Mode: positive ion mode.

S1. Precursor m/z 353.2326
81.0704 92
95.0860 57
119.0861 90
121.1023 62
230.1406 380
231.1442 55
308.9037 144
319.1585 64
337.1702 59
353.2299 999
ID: Ion formula probably C20H33O5+. Eluted at 3.3 min.

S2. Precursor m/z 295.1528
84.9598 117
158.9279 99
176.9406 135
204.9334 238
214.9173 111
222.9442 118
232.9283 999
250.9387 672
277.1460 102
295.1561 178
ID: Ion C14H24NaO5+, likely [M+Na]+ of C14H24O5; structure open. Much of the strong signal is not assigned to this ion. Eluted at 3.2 min.

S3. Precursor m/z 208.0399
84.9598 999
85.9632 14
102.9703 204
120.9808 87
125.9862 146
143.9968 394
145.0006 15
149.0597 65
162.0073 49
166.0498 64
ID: Likely calcium adduct ion: CaC7H10N3O2+. (p = 0.80). Eluted at 3.1 min.

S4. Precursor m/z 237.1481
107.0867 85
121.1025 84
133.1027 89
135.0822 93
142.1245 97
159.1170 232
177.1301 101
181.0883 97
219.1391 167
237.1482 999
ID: The ion is C14H21O3+. A better scan would help confirm this. Eluted at 3.3 min.

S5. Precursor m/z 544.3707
87.0446 107 C4H7O2+
89.0598 963 C4H9O2+
107.0504 60
115.0760 70 C6H11O2+
131.0713 54
133.0860 999 C6H13O3+
140.0695 70
162.8258 57
177.1144 65
326.8134 49
ID: Ion C25H54NO11+, likely [M+NH4]+ of C25H50O11; structure open. (p = 0.81). Eluted at 3.3 min.

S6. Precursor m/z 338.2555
95.0864 68 C7H11+
101.0597 999 C5H9O2+
109.0657 58 C7H9O+
121.1022 62
123.0817 64
133.1023 66
145.1027 74
303.1270 59
303.1618 79
321.1726 155
ID: Ion C16H36NO6+, likely [M+NH4]+ of C16H32O6; structure open. A better scan would help confirm this. (p = 0.85). Eluted at 3.1 min.

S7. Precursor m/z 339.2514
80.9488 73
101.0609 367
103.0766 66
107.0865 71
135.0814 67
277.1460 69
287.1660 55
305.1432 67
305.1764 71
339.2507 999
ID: Ion formula probably C20H35O4+. A better scan would help confirm this. Eluted at 3.1 min.

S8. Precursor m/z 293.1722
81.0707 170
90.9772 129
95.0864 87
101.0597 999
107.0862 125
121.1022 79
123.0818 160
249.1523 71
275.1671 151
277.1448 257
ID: Small ions: 107.0862 C8H11+, 95.0864 C7H11+, 81.0707 C6H9+. Eluted at 3.2 min.

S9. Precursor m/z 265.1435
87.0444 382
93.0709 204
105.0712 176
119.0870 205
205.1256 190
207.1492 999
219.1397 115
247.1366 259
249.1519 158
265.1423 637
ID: The ion is C15H21O4+. Eluted at 3.1 min.

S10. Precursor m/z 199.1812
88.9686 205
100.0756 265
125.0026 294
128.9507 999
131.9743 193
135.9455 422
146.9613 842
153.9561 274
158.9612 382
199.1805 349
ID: Ion formula probably C11H23N2O+. The call may need more than this one scan. Much of the strong signal is not assigned to this ion. Eluted at 3.3 min.

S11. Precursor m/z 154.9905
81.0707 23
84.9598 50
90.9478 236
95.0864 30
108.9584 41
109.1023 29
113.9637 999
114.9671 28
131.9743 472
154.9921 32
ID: Reads as inorganic or metal-containing ion. (p = 0.80). Eluted at 3.1 min.

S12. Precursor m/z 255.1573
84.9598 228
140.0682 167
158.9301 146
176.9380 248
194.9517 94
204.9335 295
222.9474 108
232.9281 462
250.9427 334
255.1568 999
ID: Unassigned. Eluted at 3.2 min.

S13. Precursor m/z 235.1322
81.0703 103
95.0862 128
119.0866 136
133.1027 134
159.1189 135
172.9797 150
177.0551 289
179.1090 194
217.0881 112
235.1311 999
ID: Small ions: 95.0862 C7H11+, 81.0703 C6H9+. Eluted at 3.2 min.

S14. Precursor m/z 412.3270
97.0656 37
109.0655 36
115.0762 35
117.0910 999 C6H13O2+
133.0873 32
175.1331 419 C9H19O3+
233.1789 109
301.1432 34
367.2691 315 C18H39O7+ (loss of C2H7N)
368.2797 87
ID: Ion formula probably C20H46NO7+. (p = 0.59). Eluted at 3.2 min.
Candidates for C20H42O7 [M+NH4]+, with the chance of each: CCOCC(C)OCC(C)OCC(C)OCC(C)OCC(C)OCC(C)O, p=0.32 | CCOC(C)COC(C)COC(C)COC(C)COC(C)COC(C)CO, p=0.15 | none of these, p=0.53

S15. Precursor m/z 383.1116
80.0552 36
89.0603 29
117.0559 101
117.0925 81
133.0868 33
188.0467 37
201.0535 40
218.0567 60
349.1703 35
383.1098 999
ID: Ion formula probably C19H20NaO7+. A better scan would help confirm this. Eluted at 3.1 min.

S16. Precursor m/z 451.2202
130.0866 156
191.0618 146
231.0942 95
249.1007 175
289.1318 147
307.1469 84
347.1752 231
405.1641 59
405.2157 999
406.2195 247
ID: Neutral losses: CH2O2 to 405.2157. Small ions: 130.0866 C6H12NO2+. Eluted at 3.2 min.

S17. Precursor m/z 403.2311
331.2086 789 C15H32NaO6+ (loss of C3H4O2)
332.2120 146
333.2156 22
387.2334 18
403.2302 999 precursor
ID: Ion C18H36NaO8+, likely [M+Na]+ of C18H36O8; structure open. (p = 0.85). Eluted at 3.3 min.
Candidates for C18H36O8 [M+Na]+, with the chance of each: CC(O)COC(C)COC(C)COC(C)COC(C)COCCC(=O)O, p=0.30 | CCC(C)COCCOCCOCCOCCOCCOCCC(=O)O, p=0.12 | CC(O)COC(C)COC(C)COC(C)COC(C)COC(C)C(=O)O (in silico), p=0.03 | none of these, p=0.55

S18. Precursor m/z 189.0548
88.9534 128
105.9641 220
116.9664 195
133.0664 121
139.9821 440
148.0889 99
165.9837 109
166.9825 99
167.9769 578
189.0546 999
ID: Ion formula probably C11H9O3+. The call may need more than this one scan. Much of the strong signal is not assigned to this ion. Eluted at 3.1 min.

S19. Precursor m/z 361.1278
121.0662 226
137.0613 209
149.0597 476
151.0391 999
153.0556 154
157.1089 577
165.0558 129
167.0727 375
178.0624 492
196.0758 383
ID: Ion C19H21O7+, likely [M+H]+ of C19H20O7; structure open. Eluted at 3.1 min.

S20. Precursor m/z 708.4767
87.0442 338 C4H7O2+
88.0480 38
89.0597 999 C4H9O2+
131.0709 48 C6H11O3+
133.0860 699 C6H13O3+
175.0993 50
177.1142 157 C11H15NO+•
398.7589 51
447.3494 42
619.6575 41
ID: Ion C32H70NO15+, likely [M+NH4]+ of C32H66O15; structure open. Likely class: Organooxygen compounds. (p = 0.83). Eluted at 3.2 min.

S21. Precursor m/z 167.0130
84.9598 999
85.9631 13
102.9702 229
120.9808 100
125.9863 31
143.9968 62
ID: Likely calcium adduct ion: CaC5H7N2O2+. (p = 0.89). Eluted at 3.2 min.

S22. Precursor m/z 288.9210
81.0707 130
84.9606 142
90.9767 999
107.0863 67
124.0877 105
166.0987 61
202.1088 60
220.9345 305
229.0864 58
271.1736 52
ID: Reads as inorganic or metal-containing ion. A better scan would help confirm this. (p = 0.78). Eluted at 3.2 min.

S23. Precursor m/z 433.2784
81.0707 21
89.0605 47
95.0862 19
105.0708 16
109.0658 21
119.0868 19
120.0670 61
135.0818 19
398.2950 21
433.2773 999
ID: The ion is C20H42NaO8+. Another ion of the same compound would help confirm this. Eluted at 3.3 min.

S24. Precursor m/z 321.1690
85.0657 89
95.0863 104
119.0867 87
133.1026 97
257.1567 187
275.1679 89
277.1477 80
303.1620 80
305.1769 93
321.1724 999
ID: Small ions: 95.0863 C7H11+. Eluted at 3.2 min.

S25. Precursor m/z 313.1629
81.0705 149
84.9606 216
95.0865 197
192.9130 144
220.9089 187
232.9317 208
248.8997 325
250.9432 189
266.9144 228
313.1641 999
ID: Small ions: 81.0705 C6H9+. Eluted at 3.2 min.

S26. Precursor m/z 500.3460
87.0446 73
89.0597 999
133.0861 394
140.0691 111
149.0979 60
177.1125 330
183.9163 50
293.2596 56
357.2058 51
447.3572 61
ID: Small ions: 133.0861 C6H13O3+, 89.0597 C4H9O2+, 87.0446 C4H7O2+. Eluted at 3.2 min.

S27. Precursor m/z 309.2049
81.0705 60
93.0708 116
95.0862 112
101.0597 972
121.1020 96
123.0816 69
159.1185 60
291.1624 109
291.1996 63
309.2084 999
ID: Small ions: 121.1020 C9H13+, 95.0862 C7H11+, 93.0708 C7H9+, 81.0705 C6H9+. Formula candidates: C18H29O4+ (50% of fragment height). Eluted at 3.2 min.

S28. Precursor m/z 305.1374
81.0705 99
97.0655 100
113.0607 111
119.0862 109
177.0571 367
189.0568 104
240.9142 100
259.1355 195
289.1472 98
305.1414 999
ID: Small ions: 119.0862 C9H11+, 97.0655 C6H9O+, 81.0705 C6H9+. Eluted at 3.3 min.

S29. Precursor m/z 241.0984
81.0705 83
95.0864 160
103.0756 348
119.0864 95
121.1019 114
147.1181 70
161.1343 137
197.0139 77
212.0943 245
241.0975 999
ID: Ion formula probably C14H13N2O2+. The call may need more than this one scan. Eluted at 3.3 min.

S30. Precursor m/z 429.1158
86.0971 72
103.0389 854 C4H7O3+
140.0696 58
176.0468 217 C10H8O3+•
204.0396 483 C9H9NaO4+•
217.0483 269 C10H10NaO4+
231.0627 284 C11H12NaO4+
248.0694 150
401.1280 137
429.1143 999 precursor
ID: Ion formula probably C20H22NaO9+. (p = 0.58). Eluted at 3.1 min.
Candidates for C20H22O9 [M+Na]+, with the chance of each: COc1cc(C(=O)C(CO)Oc2c(OC)cc(C=O)cc2OC)cc(OC)c1O (in silico), p=0.15 | none of these, p=0.85

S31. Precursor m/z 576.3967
87.0442 200 C4H7O2+
89.0597 999 C4H9O2+
90.0637 33
131.0719 80
133.0860 810 C6H13O3+
134.0901 45
175.0988 33
177.1120 232 C8H17O4+
221.1404 43
327.2081 34
ID: Ion formula probably C26H58NO12+. (p = 0.51). Eluted at 3.1 min.

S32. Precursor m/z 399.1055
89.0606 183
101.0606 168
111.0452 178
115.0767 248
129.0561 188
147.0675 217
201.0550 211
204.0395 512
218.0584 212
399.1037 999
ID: Small ions: 101.0606 C5H9O2+, 89.0606 C4H9O2+. Eluted at 3.1 min.

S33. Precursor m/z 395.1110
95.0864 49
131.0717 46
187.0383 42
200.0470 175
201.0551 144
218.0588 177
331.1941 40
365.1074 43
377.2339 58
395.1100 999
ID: Ion formula probably C20H20NaO7+. A better scan would help confirm this. Eluted at 3.2 min.

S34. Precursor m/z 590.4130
87.0441 163 C4H7O2+
89.0597 999 C4H9O2+
90.0637 21
107.0709 21
131.0720 64
133.0859 604 C6H13O3+
134.0903 45
175.0978 41
177.1122 270 C8H17O4+
283.1784 26
ID: Ion C27H60NO12+, likely [M+NH4]+ of C27H56O12; structure open. (p = 0.77). Eluted at 3.3 min.
Candidates for C27H56O12 [M+NH4]+, with the chance of each: CC(CO)OCC(C)OCC(C)OCC(C)OCC(C)OCCOCCOCCOCCOCCOCCO (in silico), p=0.13 | CCC(C)COCCOCCOCCOCCOCCOCCOCCOCCOCCOCCOCCO, p=0.07 | CCCCCOCCOCCOCCOCCOCCOCCOCCOCCOCCOCCOCCO, p=0.03 | none of these, p=0.77

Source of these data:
Organism or sample type: Zea mays with Bacillus subtilis
Instrument: Q-Exactive
Preparation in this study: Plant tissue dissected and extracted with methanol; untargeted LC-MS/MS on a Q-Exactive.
Treatment: Bacillus subtilis inoculation
Extract: methanol
Material: corn plant tissue
Data set: Corn-Bacillus Interaction V
